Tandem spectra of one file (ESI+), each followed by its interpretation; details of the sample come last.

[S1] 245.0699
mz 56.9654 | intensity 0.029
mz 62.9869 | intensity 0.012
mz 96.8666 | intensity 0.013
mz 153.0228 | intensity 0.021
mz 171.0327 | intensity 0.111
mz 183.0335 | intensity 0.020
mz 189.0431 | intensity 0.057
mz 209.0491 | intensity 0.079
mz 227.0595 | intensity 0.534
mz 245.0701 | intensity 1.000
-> Likely metal adduct ion. (p = 0.92). tR 193 s.

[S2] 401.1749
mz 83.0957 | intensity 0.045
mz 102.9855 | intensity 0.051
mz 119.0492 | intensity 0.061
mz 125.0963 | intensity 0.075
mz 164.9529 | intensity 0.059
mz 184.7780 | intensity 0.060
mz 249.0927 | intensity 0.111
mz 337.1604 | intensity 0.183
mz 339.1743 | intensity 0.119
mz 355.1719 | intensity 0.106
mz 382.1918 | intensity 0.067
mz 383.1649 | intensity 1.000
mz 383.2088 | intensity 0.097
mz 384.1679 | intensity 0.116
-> Formula candidates: C26H25O4+ (39% of fragment height). If C26H25O4+: main product ions: 383.1649 C26H23O3+, 339.1743 C25H23O+, 125.0963 C8H13O+, 119.0492 C8H7O+. Mass differences fit H2O to 383.1649. tR 192 s.

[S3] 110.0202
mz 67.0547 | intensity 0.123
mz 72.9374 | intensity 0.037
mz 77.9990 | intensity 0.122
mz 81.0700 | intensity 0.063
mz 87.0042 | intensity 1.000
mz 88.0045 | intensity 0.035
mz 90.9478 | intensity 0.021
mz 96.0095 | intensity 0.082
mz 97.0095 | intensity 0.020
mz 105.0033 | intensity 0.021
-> No confident match or formula. tR 207 s.

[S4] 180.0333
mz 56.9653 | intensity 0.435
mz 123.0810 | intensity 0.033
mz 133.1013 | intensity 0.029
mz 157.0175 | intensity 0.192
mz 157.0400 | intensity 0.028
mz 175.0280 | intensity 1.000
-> Likely calcium adduct ion: CaC7H10NO2+. (p = 0.60). tR 195 s.

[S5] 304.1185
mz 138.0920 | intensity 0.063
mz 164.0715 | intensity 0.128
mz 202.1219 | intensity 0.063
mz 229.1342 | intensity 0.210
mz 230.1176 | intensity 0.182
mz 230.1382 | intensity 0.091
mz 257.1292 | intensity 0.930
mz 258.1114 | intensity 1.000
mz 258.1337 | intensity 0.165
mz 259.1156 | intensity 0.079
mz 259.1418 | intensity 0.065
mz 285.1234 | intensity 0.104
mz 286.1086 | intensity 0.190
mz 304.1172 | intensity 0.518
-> Mass differences fit H2O to 286.1086, C2H2O3 to 230.1176. tR 199 s.

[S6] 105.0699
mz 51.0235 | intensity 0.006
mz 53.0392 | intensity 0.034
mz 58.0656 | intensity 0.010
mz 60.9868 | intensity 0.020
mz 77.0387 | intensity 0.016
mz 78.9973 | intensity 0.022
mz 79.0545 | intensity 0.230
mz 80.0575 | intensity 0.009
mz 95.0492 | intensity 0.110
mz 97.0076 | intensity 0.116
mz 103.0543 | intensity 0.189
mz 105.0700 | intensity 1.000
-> Composition C8H9+; not identified further. tR 216 s.

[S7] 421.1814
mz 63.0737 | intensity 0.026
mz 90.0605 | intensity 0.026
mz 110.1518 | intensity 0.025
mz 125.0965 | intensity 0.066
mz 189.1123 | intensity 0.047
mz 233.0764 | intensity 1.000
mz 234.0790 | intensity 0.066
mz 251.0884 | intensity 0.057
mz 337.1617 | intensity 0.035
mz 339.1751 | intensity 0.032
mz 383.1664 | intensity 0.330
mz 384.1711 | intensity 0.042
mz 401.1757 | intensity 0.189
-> Mass differences fit HF to 401.1757. Fragments with one fitting formula: 125.0965 C8H13O+. tR 192 s.

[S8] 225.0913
mz 107.0490 | intensity 0.120 | assignment C7H7O+
mz 122.0965 | intensity 0.055
mz 131.0494 | intensity 0.210 | assignment C9H7O+ loss of C6H6O
mz 225.0916 | intensity 1.000 | assignment precursor
-> Ion C15H13O2+, likely [M+H]+ of C15H12O2; structure open. (p = 0.86). tR 197 s.
Possible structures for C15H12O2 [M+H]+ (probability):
pterocarpan, c1ccc2c(c1)OC1c3ccccc3OCC21 (39%)
2-phenoxy-2H-chromene, C1=CC(Oc2ccccc2)Oc2ccccc21 (3%)
other (58%)

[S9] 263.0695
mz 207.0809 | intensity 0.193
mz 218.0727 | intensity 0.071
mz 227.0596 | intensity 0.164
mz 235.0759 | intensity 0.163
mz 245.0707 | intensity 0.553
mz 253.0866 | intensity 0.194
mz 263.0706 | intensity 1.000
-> Tentative composition C17H11O3+. This scan alone may not settle the call. tR 193 s.

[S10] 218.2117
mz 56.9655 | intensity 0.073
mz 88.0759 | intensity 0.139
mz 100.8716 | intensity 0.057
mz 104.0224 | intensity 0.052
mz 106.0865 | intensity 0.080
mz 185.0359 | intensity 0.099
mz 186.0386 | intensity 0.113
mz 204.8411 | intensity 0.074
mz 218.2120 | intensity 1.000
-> Composition C12H28NO2+; not identified further. tR 201 s.

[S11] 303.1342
mz 54.9401 | intensity 0.034
mz 63.9465 | intensity 0.036
mz 90.9688 | intensity 0.037
mz 100.0762 | intensity 0.075 | assignment C5H10NO+
mz 120.1176 | intensity 0.041
mz 229.1338 | intensity 0.200 | assignment C14H17N2O+ loss of C2H2O3
mz 257.1285 | intensity 1.000 | assignment C15H17N2O2+ loss of CH2O2
mz 257.1541 | intensity 0.074
mz 258.1104 | intensity 0.101
mz 258.1339 | intensity 0.060
mz 285.1226 | intensity 0.082
mz 303.1321 | intensity 0.086 | assignment precursor
-> Ion C16H19N2O4+, likely [M+H]+ of C16H18N2O4; structure open. (p = 0.89). tR 212 s.
Possible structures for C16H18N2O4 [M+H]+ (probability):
C=CC1=C(C)C(=CC2=C(C)C(CCC(=O)O)C(=O)N2)NC1=O (10%)
CCC1=C(C)C(=O)NC1=CC1=NC(=O)C(CCC(=O)O)=C1C (in silico) (7%)
other (83%)

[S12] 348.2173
mz 55.0549 | intensity 0.082 | assignment C4H7+
mz 59.0496 | intensity 0.025 | assignment C3H7O+
mz 83.0495 | intensity 0.049 | assignment C5H7O+
mz 101.0597 | intensity 0.108 | assignment C5H9O2+
mz 118.0652 | intensity 0.039 | assignment C8H8N+
mz 125.0961 | intensity 0.025 | assignment C8H13O+
mz 230.1541 | intensity 0.367 | assignment C15H20NO+
mz 231.1583 | intensity 0.030
mz 248.1634 | intensity 0.107
mz 249.0919 | intensity 0.018
mz 267.1005 | intensity 0.028
mz 295.0974 | intensity 0.078
mz 296.1016 | intensity 0.017
mz 348.2175 | intensity 1.000 | assignment precursor
-> Tentative composition C20H30NO4+. (p = 0.89). tR 209 s.
Possible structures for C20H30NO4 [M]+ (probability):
O=C(O)CCCCCCCC=Cc1cccc[n+]1CCCCC(=O)O (in silico) (13%)
O=C(O)CCCCCCCC=Cc1ccc[n+](CCCCC(=O)O)c1 (in silico) (4%)
other (83%)

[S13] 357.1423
mz 103.0997 | intensity 0.058
mz 179.1164 | intensity 0.060 | assignment C8H16N2NaO+
mz 211.9957 | intensity 0.062
mz 281.1262 | intensity 0.432 | assignment C15H18N2NaO2+ loss of C2H4O3
mz 290.3133 | intensity 0.063
mz 325.1161 | intensity 1.000 | assignment C16H18N2NaO4+ loss of CH4O
mz 326.1200 | intensity 0.142
mz 357.1411 | intensity 0.318 | assignment precursor
-> Ion C17H22N2NaO5+, likely [M+Na]+ of C17H22N2O5; structure open. Likely class: Carboxylic acids and derivatives. (p = 0.79). tR 215 s.

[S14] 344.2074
mz 75.9593 | intensity 0.048
mz 100.0758 | intensity 1.000 | assignment C5H10NO+
mz 101.0787 | intensity 0.059
mz 111.0443 | intensity 0.108 | assignment C6H7O2+
mz 118.0865 | intensity 0.121 | assignment C5H12NO2+
mz 121.1008 | intensity 0.066 | assignment C9H13+
mz 147.1168 | intensity 0.060 | assignment C11H15+
mz 163.1124 | intensity 0.121 | assignment C11H15O+
mz 181.1224 | intensity 0.107 | assignment C11H17O2+
mz 191.1066 | intensity 0.155
mz 227.1283 | intensity 0.185 | assignment C12H19O4+
-> Ion C17H30NO6+, likely [M+H]+ of C17H29NO6; structure open. (p = 0.72). tR 206 s.

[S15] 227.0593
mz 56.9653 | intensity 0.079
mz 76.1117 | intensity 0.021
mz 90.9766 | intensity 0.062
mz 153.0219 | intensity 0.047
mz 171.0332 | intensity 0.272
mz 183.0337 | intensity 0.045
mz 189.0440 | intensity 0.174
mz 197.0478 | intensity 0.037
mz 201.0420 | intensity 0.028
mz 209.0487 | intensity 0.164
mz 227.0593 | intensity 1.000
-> Likely metal adduct ion. (p = 0.97). tR 194 s.

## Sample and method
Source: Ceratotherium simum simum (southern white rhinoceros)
Acquired on: Q Exactive
Study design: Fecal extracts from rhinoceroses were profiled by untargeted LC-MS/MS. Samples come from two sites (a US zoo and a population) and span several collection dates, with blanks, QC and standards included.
This injection: latitude and longitude as deposited: 32.88 N, 117.23 W; extract: methanol-water (1:1); setting: zoo; method: C18 reverse phase, positive ESI, Q Exactive; sex: female; health: healthy; material: feces
Project: SD Zoo - Rhino fecal samples 2019
MassIVE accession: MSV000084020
